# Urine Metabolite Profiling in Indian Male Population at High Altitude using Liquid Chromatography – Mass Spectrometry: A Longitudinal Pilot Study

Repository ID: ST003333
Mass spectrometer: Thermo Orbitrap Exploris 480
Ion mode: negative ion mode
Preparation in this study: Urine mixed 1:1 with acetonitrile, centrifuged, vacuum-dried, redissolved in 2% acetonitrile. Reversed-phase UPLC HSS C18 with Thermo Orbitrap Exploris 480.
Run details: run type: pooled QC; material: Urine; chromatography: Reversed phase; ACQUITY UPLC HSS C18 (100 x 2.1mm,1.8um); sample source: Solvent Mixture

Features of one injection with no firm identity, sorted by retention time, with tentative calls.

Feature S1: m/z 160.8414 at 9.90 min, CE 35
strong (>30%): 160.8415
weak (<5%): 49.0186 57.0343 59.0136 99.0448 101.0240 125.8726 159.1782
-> Reads as inorganic or metal-containing ion. This scan alone may not settle the call.

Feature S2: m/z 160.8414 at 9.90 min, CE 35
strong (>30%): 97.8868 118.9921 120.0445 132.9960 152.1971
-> Reads as inorganic or metal-containing ion. This scan alone may not settle the call.

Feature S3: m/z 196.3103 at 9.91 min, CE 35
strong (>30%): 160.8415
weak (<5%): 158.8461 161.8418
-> Reads as inorganic or metal-containing ion.

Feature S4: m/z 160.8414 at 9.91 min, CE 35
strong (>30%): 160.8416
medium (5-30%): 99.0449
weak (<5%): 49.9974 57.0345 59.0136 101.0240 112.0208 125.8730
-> Reads as inorganic or metal-containing ion. This scan alone may not settle the call.

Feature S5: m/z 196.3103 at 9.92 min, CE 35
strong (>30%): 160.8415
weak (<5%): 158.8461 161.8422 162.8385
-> Reads as inorganic or metal-containing ion.

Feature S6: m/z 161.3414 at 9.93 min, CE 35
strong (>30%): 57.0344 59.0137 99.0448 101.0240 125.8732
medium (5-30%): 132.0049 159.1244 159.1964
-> Formula: undetermined. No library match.

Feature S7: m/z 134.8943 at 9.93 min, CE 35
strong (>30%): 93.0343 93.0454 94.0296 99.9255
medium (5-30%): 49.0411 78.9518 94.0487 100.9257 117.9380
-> Formula: undetermined. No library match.

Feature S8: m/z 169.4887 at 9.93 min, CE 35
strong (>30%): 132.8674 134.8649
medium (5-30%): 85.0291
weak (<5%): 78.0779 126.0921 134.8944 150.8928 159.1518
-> Reads as inorganic or metal-containing ion.

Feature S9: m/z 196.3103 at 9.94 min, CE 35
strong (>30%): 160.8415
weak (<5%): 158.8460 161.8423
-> Reads as inorganic or metal-containing ion.

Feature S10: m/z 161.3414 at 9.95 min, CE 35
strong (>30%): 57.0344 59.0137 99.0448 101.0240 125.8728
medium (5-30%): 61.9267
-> Formula: undetermined. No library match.

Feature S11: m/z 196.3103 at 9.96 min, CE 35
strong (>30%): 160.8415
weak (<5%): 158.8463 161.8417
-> Reads as inorganic or metal-containing ion.

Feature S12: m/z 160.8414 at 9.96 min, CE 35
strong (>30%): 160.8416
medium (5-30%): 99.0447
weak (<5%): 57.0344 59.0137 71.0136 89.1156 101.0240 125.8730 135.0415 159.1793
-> Reads as inorganic or metal-containing ion. This scan alone may not settle the call.

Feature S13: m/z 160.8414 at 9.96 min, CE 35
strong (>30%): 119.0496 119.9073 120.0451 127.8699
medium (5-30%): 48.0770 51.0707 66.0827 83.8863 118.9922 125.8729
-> Reads as inorganic or metal-containing ion.

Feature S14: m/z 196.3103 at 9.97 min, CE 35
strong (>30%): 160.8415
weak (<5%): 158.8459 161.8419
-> Reads as inorganic or metal-containing ion.

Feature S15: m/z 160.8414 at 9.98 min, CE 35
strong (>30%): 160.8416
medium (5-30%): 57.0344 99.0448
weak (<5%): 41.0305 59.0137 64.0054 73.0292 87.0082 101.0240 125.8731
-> Reads as inorganic or metal-containing ion. This scan alone may not settle the call.

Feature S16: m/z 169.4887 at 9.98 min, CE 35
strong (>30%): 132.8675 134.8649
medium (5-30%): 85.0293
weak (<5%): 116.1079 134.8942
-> Reads as inorganic or metal-containing ion.

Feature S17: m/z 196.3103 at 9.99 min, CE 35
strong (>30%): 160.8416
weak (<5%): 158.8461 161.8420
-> Reads as inorganic or metal-containing ion.

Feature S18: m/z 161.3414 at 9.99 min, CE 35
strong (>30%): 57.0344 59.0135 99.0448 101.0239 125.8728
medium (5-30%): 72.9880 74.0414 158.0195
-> Formula: undetermined. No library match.

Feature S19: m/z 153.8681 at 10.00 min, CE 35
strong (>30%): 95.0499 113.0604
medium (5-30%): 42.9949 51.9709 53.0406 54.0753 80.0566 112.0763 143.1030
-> Formula: undetermined. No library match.
